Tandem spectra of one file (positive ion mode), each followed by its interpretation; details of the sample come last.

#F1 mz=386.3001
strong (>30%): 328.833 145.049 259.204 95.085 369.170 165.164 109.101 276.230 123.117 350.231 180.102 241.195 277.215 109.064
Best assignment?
By mass alone: 165.164 C12H21+, 123.117 C9H15+, 109.101 C8H13+, 109.064 C7H9O+, 95.085 C7H11+. Formula: undetermined. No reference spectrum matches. Retention 421 s.

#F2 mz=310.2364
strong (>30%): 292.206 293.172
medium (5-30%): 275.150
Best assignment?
The ion is C18H32NO3+. A better scan would help confirm this. Retention 424 s.

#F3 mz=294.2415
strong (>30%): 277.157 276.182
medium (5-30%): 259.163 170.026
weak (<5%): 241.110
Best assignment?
The ion is C18H32NO2+. A better scan would help confirm this. Some main peaks are unassigned, so the spectrum may be mixed. Retention 434 s.

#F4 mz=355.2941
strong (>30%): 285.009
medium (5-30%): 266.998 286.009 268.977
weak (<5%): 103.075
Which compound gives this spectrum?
Reads as siloxane background ion. Retention 437 s.

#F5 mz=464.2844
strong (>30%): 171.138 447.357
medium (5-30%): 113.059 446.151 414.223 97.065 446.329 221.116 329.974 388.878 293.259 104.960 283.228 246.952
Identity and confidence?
By mass alone: 171.138 C10H19O2+, 113.059 C6H9O2+, 97.065 C6H9O+. Formula: undetermined. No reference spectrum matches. Retention 448 s.

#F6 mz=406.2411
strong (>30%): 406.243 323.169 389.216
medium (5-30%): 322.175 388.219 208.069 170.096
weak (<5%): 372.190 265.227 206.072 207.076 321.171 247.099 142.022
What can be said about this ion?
Precursor loses NH3 to 389.216. By mass alone: 170.096 C12H12N+. Formula: undetermined. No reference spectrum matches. Retention 452 s.

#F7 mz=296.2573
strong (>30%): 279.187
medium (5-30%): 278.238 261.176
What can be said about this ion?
Best ion formula, uncertain: C18H34NO2+. This ion alone may not settle the call. Some main peaks are unassigned, so the spectrum may be mixed. Retention 461 s.

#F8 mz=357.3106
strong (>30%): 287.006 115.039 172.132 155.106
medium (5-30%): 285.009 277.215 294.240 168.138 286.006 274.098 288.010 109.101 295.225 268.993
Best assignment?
By mass alone: 168.138 C10H18NO+, 155.106 C9H15O2+, 115.039 C5H7O3+, 109.101 C8H13+. Formula: undetermined. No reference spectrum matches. Retention 473 s.

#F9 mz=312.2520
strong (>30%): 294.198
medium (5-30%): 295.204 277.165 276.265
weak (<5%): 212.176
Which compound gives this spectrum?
Best ion formula, uncertain: C18H34NO3+. This ion alone may not settle the call. Some main peaks are unassigned, so the spectrum may be mixed. Retention 477 s.

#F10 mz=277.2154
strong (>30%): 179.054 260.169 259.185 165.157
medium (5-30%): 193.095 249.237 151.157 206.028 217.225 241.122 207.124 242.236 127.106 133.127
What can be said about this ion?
Best ion formula, uncertain: C18H29O2+. A better scan would help confirm this. Some main peaks are unassigned, so the spectrum may be mixed. Retention 478 s.

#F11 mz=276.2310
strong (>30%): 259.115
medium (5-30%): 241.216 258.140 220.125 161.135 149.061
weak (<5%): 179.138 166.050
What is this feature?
The ion is C18H30NO+. A better scan would help confirm this. Some main peaks are unassigned, so the spectrum may be mixed. Retention 479 s.

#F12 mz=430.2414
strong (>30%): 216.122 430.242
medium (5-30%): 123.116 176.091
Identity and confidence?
[M+H]+ of C21H35NO8; best candidate, uncertain: COC(=O)CCC(=O)OCCN1C(C)(C)CC(OC(=O)CCC(=O)OC)CC1(C)C. Class: Carboxylic acids and derivatives. Retention 479 s.
Possible structures for C21H35NO8 [M+H]+ (probability): COC(=O)CCC(=O)OCCN1C(C)(C)CC(OC(=O)CCC(=O)OC)CC1(C)C, p=0.69; CC1(C)CC(OC(=O)CCCC(=O)O)CC(C)(C)N1CCOC(=O)CCCC(=O)O (in silico), p=0.03; other, p=0.28
Assigned peaks: 430.242 precursor; 216.122 C10H18NO4+; 176.091 C7H14NO4+; 123.116 C9H15+

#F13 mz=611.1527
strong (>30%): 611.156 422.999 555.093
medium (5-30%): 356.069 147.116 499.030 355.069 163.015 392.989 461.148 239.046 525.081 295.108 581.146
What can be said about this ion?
Precursor loses C4H8 to 555.093. By mass alone: 147.116 C11H15+. Formula: undetermined. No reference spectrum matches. Retention 487 s.

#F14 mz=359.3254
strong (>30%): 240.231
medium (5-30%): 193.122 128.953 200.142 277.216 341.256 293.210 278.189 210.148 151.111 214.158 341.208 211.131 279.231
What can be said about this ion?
By mass alone: 151.111 C10H15O+. Candidate ion formulas, none certain: C20H43N2O3+ 0.10. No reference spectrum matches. Retention 494 s.

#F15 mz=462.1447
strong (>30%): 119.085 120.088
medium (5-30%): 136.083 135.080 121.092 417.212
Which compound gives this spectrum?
By mass alone: 135.080 C9H11O+, 119.085 C9H11+. Formula: undetermined. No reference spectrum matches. Retention 495 s.

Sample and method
Source: Mus musculus
Mass spectrometer: LTQ Orbitrap Velos
Time: 2 days
Treatment: mock (PBS)
Material: brain cortex
Method: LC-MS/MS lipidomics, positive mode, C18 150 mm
Extract: MPLEx chloroform/methanol, lipid phase
Strain: C57BL/6J
Project: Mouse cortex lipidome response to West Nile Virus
Tags: omics, lipidomics, WNV
